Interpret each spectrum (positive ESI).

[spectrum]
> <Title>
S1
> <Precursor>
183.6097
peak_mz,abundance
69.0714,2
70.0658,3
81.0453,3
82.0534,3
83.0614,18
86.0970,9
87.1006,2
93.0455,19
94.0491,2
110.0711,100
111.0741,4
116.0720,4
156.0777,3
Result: Formula: undetermined. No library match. tR 0.6 min.

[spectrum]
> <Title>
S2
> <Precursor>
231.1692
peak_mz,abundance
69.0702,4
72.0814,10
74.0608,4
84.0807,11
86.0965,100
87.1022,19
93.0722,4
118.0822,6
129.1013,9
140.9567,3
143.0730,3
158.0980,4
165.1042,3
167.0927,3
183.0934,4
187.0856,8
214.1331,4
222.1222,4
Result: Ion C11H23N2O3+, likely [M+H]+ of C11H22N2O3; structure open. A better scan would help confirm this. Confidence 0.93. tR 0.6 min.
Peaks: 72.0814 C4H10N+ | 84.0807 C5H10N+ | 86.0965 C5H12N+ | 129.1013 C6H13N2O+

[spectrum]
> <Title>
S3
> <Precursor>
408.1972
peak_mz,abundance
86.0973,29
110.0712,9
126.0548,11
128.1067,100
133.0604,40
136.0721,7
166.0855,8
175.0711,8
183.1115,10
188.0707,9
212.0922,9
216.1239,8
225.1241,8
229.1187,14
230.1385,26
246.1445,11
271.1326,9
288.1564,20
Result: Ion C16H30N3O9+, likely [M+H]+ of C16H29N3O9; structure open. A better scan would help confirm this. Confidence 0.80. tR 0.6 min.
Peaks: 86.0973 C5H12N+ | 110.0712 C5H8N3+ | 126.0548 C6H8NO2+ | 128.1067 C7H14NO+ | 133.0604 C4H9N2O3+ | 136.0721 C3H10N3O3+ | 166.0855 C9H12NO2+ | 175.0711 C6H11N2O4+ | 188.0707 C11H10NO2+ | 212.0922 C10H14NO4+ | 225.1241 C11H17N2O3+ | 229.1187 C10H17N2O4+ | 230.1385 C11H20NO4+ | 246.1445 C10H20N3O4+

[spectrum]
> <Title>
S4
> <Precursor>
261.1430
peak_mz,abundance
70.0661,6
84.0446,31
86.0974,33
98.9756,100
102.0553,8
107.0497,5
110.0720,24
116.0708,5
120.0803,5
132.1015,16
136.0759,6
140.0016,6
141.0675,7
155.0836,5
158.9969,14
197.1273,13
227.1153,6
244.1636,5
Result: Ion formula probably C11H21N2O5+. tR 0.7 min.

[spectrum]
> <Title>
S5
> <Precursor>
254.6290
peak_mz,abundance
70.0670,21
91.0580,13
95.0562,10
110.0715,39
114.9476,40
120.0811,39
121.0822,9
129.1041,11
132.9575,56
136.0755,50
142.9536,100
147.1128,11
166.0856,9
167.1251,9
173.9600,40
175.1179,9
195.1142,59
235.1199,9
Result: Formula: undetermined. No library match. tR 0.7 min.

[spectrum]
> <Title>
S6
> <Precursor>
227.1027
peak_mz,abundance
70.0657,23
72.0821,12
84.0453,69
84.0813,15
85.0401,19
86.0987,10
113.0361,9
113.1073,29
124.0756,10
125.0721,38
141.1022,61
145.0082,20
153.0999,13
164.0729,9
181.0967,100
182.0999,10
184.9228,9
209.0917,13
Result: Ion C10H15N2O4+, likely [M+H]+ of C10H14N2O4; structure open. A better scan would help confirm this. Confidence 0.73. tR 0.8 min.
Peaks: 70.0657 C4H8N+ | 84.0453 C4H6NO+ | 84.0813 C5H10N+ | 85.0401 C3H5N2O+ | 113.1073 C6H13N2+ | 124.0756 C7H10NO+ | 141.1022 C7H13N2O+ loss of C3H2O3 | 181.0967 C9H13N2O2+ loss of CH2O2 | 209.0917 C10H13N2O3+ loss of H2O
Ranked candidates for C10H14N2O4 [M+H]+: Cyclo(Pro-Glu), O=C(O)CCC1NC(=O)C2CCCN2C1=O, p=0.13 | not listed, p=0.87

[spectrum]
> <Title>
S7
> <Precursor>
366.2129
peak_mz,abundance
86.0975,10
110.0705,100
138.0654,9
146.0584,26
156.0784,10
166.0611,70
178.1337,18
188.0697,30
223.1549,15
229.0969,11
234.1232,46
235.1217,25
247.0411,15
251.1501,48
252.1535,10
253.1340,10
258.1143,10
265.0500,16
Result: [M+H]+ of C17H27N5O4; a weak lead is CC(C)CC(N)C(=O)NC(Cc1cnc[nH]1)C(=O)N1CCCC1C(=O)O or something close to it. Confidence 0.51. tR 0.8 min.
Peaks: 110.0705 C5H8N3+ | 138.0654 C6H8N3O+ | 146.0584 C7H6N4+• | 166.0611 C7H8N3O2+ | 178.1337 C10H16N3+ | 188.0697 C11H10NO2+ | 223.1549 C11H19N4O+ | 234.1232 C12H16N3O2+ | 251.1501 C12H19N4O2+ | 253.1340 C16H17N2O+
Ranked candidates for C17H27N5O4 [M+H]+: CC(C)CC(N)C(=O)NC(Cc1cnc[nH]1)C(=O)N1CCCC1C(=O)O, p=0.19 | CCC(C)C(N)C(=O)NC(Cc1cnc[nH]1)C(=O)N1CCCC1C(=O)O, p=0.12 | not listed, p=0.69

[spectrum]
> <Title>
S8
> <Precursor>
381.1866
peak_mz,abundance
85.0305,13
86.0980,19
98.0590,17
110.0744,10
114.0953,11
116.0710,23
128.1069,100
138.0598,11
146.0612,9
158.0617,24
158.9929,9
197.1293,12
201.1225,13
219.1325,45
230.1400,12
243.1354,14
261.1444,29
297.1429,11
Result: Ion formula probably C15H29N2O9+. A better scan would help confirm this. Confidence 0.72. tR 0.8 min.
Peaks: 98.0590 C5H8NO+ | 116.0710 C5H10NO2+ | 128.1069 C7H14NO+ | 158.9929 C5H3O6+ | 197.1293 C10H17N2O2+ | 201.1225 C9H17N2O3+ | 261.1444 C11H21N2O5+ | 297.1429 C14H21N2O5+ loss of CH8O4

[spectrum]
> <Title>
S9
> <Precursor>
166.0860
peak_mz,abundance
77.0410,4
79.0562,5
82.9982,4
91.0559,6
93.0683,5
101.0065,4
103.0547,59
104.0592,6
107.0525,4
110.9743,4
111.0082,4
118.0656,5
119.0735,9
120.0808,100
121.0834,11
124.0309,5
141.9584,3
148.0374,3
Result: Likely Phenylalanine, NC(Cc1ccccc1)C(=O)O (C9H11NO2, [M+H]+). A better scan would help confirm this. Confidence 0.75. tR 0.9 min.
Peaks: 103.0547 C8H7+ loss of CH5NO2 | 118.0656 C8H8N+ loss of CH4O2 | 120.0808 C8H10N+ phenylalanine immonium
Ranked candidates for C9H11NO2 [M+H]+: Phenylalanine, NC(Cc1ccccc1)C(=O)O, p=0.75 | 2-amino-2-cyclohepta-2,4,6-trien-1-ylacetic acid, NC(C(=O)O)C1C=CC=CC=C1, p=0.06 | not listed, p=0.19

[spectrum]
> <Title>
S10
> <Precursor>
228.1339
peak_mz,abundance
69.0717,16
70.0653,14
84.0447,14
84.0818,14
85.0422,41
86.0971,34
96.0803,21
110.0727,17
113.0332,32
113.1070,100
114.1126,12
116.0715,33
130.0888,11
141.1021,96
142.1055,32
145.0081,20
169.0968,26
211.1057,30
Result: Ion formula probably C10H18N3O3+. The call may need more than this one scan. Confidence 0.83. tR 0.9 min.
Peaks: 70.0653 C4H8N+ | 84.0447 C4H6NO+ | 86.0971 C5H12N+ | 96.0803 C6H10N+ | 113.1070 C6H13N2+ | 141.1021 C7H13N2O+ loss of C3H5NO2 | 169.0968 C8H13N2O2+ loss of C2H5NO
Ranked candidates for C10H17N3O3 [M+H]+: Cordycedipeptide A, CCC(C)C1NC(=O)C(CC(N)=O)NC1=O, p=0.28 | CC(C)CC1NC(=O)C(CC(N)=O)NC1=O, p=0.13 | not listed, p=0.59

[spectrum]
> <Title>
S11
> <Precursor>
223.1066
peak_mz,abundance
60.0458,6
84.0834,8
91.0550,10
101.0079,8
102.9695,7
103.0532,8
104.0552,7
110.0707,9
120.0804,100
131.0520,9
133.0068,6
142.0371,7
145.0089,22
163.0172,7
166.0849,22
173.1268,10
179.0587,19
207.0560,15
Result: [M+H]+ of C11H14N2O3; a weak lead is Glycyl-phenylalanine, NCC(=O)NC(Cc1ccccc1)C(=O)O or something close to it. Confidence 0.56. tR 0.9 min.
Peaks: 91.0550 C7H7+ | 103.0532 C8H7+ | 120.0804 C8H10N+
Ranked candidates for C11H14N2O3 [M+H]+: Glycyl-phenylalanine, NCC(=O)NC(Cc1ccccc1)C(=O)O, p=0.36 | not listed, p=0.64

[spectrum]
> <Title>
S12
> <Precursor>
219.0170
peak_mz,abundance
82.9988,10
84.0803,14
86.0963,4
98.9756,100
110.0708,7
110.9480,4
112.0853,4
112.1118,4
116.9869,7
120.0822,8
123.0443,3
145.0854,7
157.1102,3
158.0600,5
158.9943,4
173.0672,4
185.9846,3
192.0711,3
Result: Likely inorganic or metal-containing ion. A better scan would help confirm this. Confidence 0.78. tR 1.2 min.

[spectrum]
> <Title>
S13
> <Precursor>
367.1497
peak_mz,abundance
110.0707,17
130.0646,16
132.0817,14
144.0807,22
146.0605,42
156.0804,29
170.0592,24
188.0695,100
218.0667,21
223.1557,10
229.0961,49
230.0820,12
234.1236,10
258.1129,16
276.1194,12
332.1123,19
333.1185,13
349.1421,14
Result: [M+H]+ of C17H22N2O7; best candidate, uncertain: 1-beta-D-Glucopyranosyl-L-tryptophan, NC(Cc1cn(C2OC(CO)C(O)C(O)C2O)c2ccccc12)C(=O)O. Confidence 0.68. tR 1.2 min.
Peaks: 130.0646 C9H8N+ | 132.0817 C9H10N+ | 144.0807 C10H10N+ | 146.0605 C9H8NO+ | 156.0804 C11H10N+ | 170.0592 C11H8NO+ | 188.0695 C11H10NO2+ | 218.0667 C8H12NO6+ | 223.1557 C13H21NO2+• | 229.0961 C13H13N2O2+ | 230.0820 C13H12NO3+ | 258.1129 C15H16NO3+ | 332.1123 C17H18NO6+ loss of H2O + NH3
Ranked candidates for C17H22N2O7 [M+H]+: 1-beta-D-Glucopyranosyl-L-tryptophan, NC(Cc1cn(C2OC(CO)C(O)C(O)C2O)c2ccccc12)C(=O)O, p=0.68 | Tryptophan 2-C-mannoside, NC(Cc1c(C2OC(CO)C(O)C(O)C2O)[nH]c2ccccc12)C(=O)O, p=0.09 | not listed, p=0.23

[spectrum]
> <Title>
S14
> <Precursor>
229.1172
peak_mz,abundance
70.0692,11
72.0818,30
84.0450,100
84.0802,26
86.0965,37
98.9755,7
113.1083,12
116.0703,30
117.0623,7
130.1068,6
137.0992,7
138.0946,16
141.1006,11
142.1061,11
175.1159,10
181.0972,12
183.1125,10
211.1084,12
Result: [M+H]+ of C10H16N2O4; a weak lead is Pyroglutamylvaline, CC(C)C(NC(=O)C1CCC(=O)N1)C(=O)O or something close to it. Confidence 0.58. tR 1.2 min.
Peaks: 84.0450 C4H6NO+ | 84.0802 C5H10N+ | 86.0965 C5H12N+ | 116.0703 C5H10NO2+ | 181.0972 C9H13N2O2+ loss of CH4O2 | 183.1125 C9H15N2O2+ loss of CH2O2 | 211.1084 C10H15N2O3+ loss of H2O
Ranked candidates for C10H16N2O4 [M+H]+: Pyroglutamylvaline, CC(C)C(NC(=O)C1CCC(=O)N1)C(=O)O, p=0.23 | not listed, p=0.77

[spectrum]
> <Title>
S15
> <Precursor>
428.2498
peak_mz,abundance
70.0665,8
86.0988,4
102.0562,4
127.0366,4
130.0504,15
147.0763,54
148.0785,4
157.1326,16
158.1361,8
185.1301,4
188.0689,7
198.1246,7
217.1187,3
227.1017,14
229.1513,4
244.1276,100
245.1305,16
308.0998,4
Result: Composition C19H34N5O6+; not identified further. A better scan would help confirm this. tR 1.2 min.

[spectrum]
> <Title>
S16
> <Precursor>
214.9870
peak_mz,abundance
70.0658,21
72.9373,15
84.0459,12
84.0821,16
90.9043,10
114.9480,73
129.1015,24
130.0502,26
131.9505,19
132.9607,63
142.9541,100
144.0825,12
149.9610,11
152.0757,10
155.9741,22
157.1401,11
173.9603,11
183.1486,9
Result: Likely inorganic or metal-containing ion. A better scan would help confirm this. Confidence 0.78. tR 1.3 min.

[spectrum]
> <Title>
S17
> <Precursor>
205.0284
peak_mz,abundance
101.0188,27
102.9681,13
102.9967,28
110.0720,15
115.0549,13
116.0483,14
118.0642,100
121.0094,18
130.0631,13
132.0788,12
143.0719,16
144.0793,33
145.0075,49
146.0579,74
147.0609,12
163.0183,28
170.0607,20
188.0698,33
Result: Probably not a sample metabolite as such: calcium adduct ion, CaC8H9N2O2+. Confidence 0.53. tR 1.4 min.

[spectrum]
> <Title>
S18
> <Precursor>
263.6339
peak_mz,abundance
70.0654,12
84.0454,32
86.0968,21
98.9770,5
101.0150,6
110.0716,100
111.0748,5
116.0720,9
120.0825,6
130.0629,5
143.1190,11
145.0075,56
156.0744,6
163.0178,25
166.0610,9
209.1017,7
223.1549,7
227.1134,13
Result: Formula: undetermined. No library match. tR 1.4 min.

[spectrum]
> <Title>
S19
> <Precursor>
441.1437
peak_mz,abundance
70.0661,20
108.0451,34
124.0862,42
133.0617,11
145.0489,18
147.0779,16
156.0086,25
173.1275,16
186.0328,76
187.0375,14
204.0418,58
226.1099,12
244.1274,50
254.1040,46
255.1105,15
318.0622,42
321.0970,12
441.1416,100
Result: Ion C18H25N4O7S+, likely [M+H]+ of C18H24N4O7S; structure open. Confidence 0.89. tR 1.6 min.
Peaks: 108.0451 C6H6NO+ | 124.0862 C6H10N3+ | 145.0489 C6H9O4+ | 173.1275 C8H17N2O2+ | 204.0418 C11H8O4+• | 244.1274 C16H20S+• | 255.1105 C12H17NO5+• | 318.0622 C10H14N4O6S+• | 441.1416 C18H25N4O7S+ precursor
Ranked candidates for C18H24N4O7S [M+H]+: Cc1cc(C)nc(NS(=O)(=O)c2ccc(NC3OC(CO)C(O)C(O)C3O)cc2)n1, p=0.60 | not listed, p=0.40

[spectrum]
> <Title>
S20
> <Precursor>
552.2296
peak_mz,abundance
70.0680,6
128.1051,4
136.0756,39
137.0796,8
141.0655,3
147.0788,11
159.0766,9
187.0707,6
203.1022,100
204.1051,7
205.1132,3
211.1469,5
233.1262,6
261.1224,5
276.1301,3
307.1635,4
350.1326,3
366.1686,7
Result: [M+H]+ of C24H33N5O10; a weak lead is CC(NC(=O)C(N)CC(=O)O)C(=O)NC(Cc1ccc(O)cc1)C(=O)N1CCCC1C(=O)NC(CO)C(=O)O or something close to it. Class: Polypeptides. Confidence 0.52. tR 1.7 min.
Peaks: 136.0756 C8H10NO+ | 147.0788 C8H9N3+• | 159.0766 C6H11N2O3+ | 187.0707 C7H11N2O4+ | 203.1022 C8H15N2O4+ | 261.1224 C14H17N2O3+ | 366.1686 C22H24NO4+
Ranked candidates for C24H33N5O10 [M+H]+: CC(NC(=O)C(N)CC(=O)O)C(=O)NC(Cc1ccc(O)cc1)C(=O)N1CCCC1C(=O)NC(CO)C(=O)O, p=0.52 | not listed, p=0.48

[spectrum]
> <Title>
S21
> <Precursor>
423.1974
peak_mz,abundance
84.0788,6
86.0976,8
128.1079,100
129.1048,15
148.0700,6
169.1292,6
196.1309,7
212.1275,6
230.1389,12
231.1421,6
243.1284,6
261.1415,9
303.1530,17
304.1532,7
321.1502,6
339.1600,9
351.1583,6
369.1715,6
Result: Ion formula probably C17H31N2O10+. A better scan would help confirm this. tR 1.7 min.

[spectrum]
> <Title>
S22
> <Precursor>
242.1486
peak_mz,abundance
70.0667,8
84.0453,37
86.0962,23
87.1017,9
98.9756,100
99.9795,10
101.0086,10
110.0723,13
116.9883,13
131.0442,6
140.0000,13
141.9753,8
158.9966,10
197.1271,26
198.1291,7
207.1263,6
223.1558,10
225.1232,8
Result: Mass differences fit CH3NO to 197.1271. Low-mass fragments fit 86.0962 C5H12N+. Commonly read as 86.0962 (leucine or isoleucine immonium), though other structures fit. Formula: undetermined. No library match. tR 1.7 min.

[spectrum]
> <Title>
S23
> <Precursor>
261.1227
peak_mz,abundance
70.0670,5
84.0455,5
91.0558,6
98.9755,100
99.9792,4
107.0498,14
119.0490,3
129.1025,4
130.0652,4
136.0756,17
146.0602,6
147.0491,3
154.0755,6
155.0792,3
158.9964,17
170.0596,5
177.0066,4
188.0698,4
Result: Composition C14H17N2O3+; not identified further. Much of the strong signal is not assigned to this ion. tR 1.8 min.

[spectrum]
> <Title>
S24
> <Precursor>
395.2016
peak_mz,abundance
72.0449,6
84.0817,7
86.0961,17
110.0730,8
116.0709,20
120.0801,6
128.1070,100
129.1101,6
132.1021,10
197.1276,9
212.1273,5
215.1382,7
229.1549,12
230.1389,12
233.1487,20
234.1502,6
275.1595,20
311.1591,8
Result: Ion formula probably C16H31N2O9+. Confidence 0.64. tR 1.9 min.
Peaks: 72.0449 C3H6NO+ | 86.0961 C5H12N+ | 116.0709 C5H10NO2+ | 120.0801 C8H10N+ | 128.1070 C7H14NO+ | 132.1021 C6H14NO2+ | 197.1276 C10H17N2O2+ | 212.1273 C11H18NO3+ | 215.1382 C10H19N2O3+ | 229.1549 C11H21N2O3+ | 230.1389 C11H20NO4+ | 233.1487 C10H21N2O4+ | 275.1595 C12H23N2O5+ | 311.1591 C15H23N2O5+ loss of CH8O4

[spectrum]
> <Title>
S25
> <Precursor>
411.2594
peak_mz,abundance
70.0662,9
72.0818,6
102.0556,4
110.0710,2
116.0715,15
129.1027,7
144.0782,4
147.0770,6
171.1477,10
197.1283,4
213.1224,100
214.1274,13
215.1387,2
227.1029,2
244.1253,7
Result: Likely CC(C)C(N)C(=O)NC(C(=O)N1CCCC1C(=O)N1CCCC1C(=O)O)C(C)C or a close isomer (C20H34N4O5, [M+H]+). Class: Polypeptides. Confidence 0.73. tR 2.0 min.
Peaks: 102.0556 C4H8NO2+ | 129.1027 C6H13N2O+ | 147.0770 C5H11N2O3+ | 213.1224 C10H17N2O3+
Ranked candidates for C20H34N4O5 [M+H]+: CC(C)C(N)C(=O)NC(C(=O)N1CCCC1C(=O)N1CCCC1C(=O)O)C(C)C, p=0.73 | not listed, p=0.27

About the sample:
Instrument: impact
Medium: LB
Run type: medium control
Setting: static 24-well plate, 37 C
Time: 72 h
Project: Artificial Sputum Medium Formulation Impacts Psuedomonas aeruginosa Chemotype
